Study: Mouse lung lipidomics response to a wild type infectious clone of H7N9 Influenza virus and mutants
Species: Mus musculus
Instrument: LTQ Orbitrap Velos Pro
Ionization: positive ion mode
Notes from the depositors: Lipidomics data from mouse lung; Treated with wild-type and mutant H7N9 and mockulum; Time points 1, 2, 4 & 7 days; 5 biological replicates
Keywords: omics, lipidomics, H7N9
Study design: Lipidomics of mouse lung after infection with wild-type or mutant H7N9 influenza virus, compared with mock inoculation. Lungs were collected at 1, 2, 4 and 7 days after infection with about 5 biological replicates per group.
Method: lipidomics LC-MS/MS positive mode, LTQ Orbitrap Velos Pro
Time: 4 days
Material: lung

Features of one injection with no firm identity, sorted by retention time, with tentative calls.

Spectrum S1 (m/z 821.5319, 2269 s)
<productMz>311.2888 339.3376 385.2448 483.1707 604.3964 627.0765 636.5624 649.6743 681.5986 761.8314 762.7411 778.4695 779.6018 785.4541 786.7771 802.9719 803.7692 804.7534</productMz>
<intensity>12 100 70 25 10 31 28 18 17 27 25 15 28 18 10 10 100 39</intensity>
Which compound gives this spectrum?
Tentative composition C46H78O10P+. A better scan would help confirm this. Some main peaks are unassigned, so the spectrum may be mixed.

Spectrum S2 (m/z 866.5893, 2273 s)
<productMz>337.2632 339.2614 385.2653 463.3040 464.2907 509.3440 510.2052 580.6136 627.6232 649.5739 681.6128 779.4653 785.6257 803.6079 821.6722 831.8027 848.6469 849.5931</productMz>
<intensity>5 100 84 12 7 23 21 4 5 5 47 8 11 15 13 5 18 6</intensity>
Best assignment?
Peaks explained: 649.5739 C41H77O5+, 464.2907 C26H43NO4P+, 463.3040 C27H43O6+. Tentative composition C48H85NO10P+.

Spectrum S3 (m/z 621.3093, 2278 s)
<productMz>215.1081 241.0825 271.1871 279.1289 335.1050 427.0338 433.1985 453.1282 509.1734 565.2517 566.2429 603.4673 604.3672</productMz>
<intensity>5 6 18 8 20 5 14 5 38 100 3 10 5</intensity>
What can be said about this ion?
Composition C33H51O7P2+; not identified further. A better scan would help confirm this.

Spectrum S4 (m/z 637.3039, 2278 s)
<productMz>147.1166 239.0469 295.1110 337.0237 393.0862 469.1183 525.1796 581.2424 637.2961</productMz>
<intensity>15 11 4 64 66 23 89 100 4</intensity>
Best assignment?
Fragment formulas: 581.2424 C29H43O8P2+, 525.1796 C25H35O8P2+, 469.1183 C21H27O8P2+, 393.0862 C15H23O8P2+, 337.0237 C11H15O8P2+, 147.1166 C11H15+. Tentative composition C33H51O8P2+. Confidence 0.58.
Chance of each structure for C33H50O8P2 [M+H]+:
CC(C)(C)c1ccc(OP2(=O)OCC3(CO2)COP(=O)(Oc2ccc(C(C)(C)C)cc2C(C)(C)C)OC3)c(C(C)(C)C)c1 (28%)
not listed (72%)

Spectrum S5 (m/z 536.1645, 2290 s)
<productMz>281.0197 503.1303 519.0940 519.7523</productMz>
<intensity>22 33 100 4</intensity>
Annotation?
Likely siloxane background ion. A better scan would help confirm this. Confidence 0.93.

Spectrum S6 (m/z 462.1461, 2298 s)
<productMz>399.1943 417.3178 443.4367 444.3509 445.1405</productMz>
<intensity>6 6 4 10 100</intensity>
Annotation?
Likely siloxane background ion. A better scan would help confirm this. Confidence 0.93.

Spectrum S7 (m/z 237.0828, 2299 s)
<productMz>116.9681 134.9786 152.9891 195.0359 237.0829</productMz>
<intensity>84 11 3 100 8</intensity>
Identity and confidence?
Likely calcium adduct ion: CaC8H21O3S+. Confidence 0.93.

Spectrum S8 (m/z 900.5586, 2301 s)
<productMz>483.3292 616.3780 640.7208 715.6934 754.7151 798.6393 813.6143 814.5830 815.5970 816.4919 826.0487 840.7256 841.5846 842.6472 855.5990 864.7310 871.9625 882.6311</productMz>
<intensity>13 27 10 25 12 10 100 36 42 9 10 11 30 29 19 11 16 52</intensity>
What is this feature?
Tentative composition C47H83NO13P+. Another ion of the same compound would help confirm this. Some main peaks are unassigned, so the spectrum may be mixed.

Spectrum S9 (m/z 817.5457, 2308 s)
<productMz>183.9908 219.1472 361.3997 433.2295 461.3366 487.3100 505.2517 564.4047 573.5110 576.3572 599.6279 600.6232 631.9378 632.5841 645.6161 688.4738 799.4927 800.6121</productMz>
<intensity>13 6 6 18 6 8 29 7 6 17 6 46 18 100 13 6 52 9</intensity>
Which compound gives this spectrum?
Tentative composition C48H73N4O7+. Another ion of the same compound would help confirm this. Some main peaks are unassigned, so the spectrum may be mixed.

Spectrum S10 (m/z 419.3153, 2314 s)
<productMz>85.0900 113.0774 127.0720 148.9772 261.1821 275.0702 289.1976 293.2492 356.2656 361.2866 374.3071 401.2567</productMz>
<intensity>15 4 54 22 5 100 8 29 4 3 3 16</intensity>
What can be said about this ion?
Composition C26H43O4+; not identified further. A better scan would help confirm this. Some main peaks are unassigned, so the spectrum may be mixed.

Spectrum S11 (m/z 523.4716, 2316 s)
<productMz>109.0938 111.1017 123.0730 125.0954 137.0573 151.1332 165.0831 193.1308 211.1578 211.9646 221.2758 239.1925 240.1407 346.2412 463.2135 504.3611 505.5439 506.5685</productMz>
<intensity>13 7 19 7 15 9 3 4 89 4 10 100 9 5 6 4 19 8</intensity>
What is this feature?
Composition C33H63O4+; not identified further. A better scan would help confirm this.

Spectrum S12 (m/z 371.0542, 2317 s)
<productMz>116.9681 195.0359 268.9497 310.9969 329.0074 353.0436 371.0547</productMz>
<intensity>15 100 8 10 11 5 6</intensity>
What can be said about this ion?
Likely metal adduct ion. Confidence 0.78.

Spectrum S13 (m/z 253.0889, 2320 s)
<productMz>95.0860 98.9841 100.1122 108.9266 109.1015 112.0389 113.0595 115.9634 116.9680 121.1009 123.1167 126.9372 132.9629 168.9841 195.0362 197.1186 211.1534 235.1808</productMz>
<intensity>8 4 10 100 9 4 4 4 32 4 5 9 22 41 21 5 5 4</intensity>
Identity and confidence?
Small ions: 109.1015 C8H13+, 95.0860 C7H11+.

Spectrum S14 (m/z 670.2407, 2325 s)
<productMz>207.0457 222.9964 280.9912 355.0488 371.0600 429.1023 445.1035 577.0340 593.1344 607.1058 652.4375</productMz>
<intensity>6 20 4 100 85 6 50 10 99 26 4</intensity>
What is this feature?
Likely siloxane background ion. A better scan would help confirm this. Confidence 0.93.

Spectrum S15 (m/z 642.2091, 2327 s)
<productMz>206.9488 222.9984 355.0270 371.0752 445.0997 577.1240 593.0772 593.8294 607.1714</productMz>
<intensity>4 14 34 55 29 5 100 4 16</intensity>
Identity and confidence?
Likely siloxane background ion. A better scan would help confirm this. Confidence 0.93.

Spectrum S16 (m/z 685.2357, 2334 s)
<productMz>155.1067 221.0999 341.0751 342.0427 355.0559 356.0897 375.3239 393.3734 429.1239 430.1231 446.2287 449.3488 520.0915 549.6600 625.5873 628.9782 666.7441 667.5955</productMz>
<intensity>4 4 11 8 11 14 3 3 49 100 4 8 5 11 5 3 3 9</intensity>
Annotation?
Likely siloxane background ion. A better scan would help confirm this. Confidence 0.82.

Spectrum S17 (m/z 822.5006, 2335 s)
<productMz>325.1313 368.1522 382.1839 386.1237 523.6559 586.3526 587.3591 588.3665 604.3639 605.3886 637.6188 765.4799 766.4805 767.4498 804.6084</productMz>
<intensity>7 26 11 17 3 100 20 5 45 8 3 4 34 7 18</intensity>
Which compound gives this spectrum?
C48H69N3NaO7+; most likely C48H69N3O7 as [M+Na]+. No structure assigned. A better scan would help confirm this. Confidence 0.83.
Chance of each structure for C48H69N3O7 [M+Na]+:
CC(C)(C)c1cc(Cn2c(=O)n(Cc3cc(C(C)(C)C)c(O)c(C(C)(C)C)c3)c(=O)n(Cc3cc(C(C)(C)C)c(O)c(C(C)(C)CO)c3)c2=O)cc(C(C)(C)C)c1O (in silico) (5%)
CC(C)(C)c1cc(Cn2c(=O)n(Cc3cc(C(C)(C)C)c(O)c(C(C)(C)C)c3)c(=O)n(C(O)c3cc(C(C)(C)C)c(O)c(C(C)(C)C)c3)c2=O)cc(C(C)(C)C)c1O (in silico) (3%)
CC(C)(C)c1cc(Cn2c(=O)n(Cc3cc(C(C)(C)C)c(O)c(C(C)(C)C)c3)c(=O)n(Cc3cc(C(C)(C)C)c(O)c(C(C)(C)C)c3O)c2=O)cc(C(C)(C)C)c1O (in silico) (3%)
not listed (89%)

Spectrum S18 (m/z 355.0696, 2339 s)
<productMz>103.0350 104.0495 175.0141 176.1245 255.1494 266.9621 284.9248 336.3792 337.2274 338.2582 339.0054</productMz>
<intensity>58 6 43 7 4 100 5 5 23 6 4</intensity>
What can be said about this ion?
Likely siloxane background ion. A better scan would help confirm this. Confidence 0.93.

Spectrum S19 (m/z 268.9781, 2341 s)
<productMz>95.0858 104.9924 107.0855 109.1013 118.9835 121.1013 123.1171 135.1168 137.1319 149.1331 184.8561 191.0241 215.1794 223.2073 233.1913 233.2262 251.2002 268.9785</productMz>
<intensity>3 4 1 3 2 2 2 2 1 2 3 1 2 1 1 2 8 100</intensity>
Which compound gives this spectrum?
No annotation.

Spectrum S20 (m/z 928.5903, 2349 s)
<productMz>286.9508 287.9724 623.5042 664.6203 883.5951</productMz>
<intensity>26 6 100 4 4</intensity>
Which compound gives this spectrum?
Probably PI 40:6, C49H83O13P, as [M+NH4]+. Confidence 0.72.

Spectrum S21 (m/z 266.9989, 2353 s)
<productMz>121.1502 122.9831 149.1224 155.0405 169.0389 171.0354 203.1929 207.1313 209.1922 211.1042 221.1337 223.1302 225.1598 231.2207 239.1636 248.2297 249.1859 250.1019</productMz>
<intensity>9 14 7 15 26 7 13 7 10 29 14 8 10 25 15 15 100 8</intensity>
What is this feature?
Likely inorganic or metal-containing ion. A better scan would help confirm this. Confidence 0.78.

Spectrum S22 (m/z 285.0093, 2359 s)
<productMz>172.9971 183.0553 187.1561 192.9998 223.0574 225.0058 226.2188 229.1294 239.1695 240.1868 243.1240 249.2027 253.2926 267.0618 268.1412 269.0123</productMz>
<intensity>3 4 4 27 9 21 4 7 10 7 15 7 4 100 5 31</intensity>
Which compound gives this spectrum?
Likely inorganic or metal-containing ion. A better scan would help confirm this. Confidence 0.78.

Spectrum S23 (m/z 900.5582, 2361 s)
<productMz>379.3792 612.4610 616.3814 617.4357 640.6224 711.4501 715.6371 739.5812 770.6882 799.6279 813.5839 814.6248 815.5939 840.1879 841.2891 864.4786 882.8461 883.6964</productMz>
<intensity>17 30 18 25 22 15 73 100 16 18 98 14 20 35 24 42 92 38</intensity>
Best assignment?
Tentative composition C47H83NO13P+. Another ion of the same compound would help confirm this. Some main peaks are unassigned, so the spectrum may be mixed.

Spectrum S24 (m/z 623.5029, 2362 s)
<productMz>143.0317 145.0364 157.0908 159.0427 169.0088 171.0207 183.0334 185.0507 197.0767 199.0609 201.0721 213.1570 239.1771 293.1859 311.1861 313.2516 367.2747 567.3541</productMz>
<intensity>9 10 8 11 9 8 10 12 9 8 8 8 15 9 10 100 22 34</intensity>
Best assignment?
Composition C41H67O4+; not identified further. A better scan would help confirm this.

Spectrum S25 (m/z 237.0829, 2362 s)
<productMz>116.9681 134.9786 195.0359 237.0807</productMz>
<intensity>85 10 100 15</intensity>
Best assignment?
Likely calcium adduct ion: CaC8H21O3S+. Confidence 0.93.
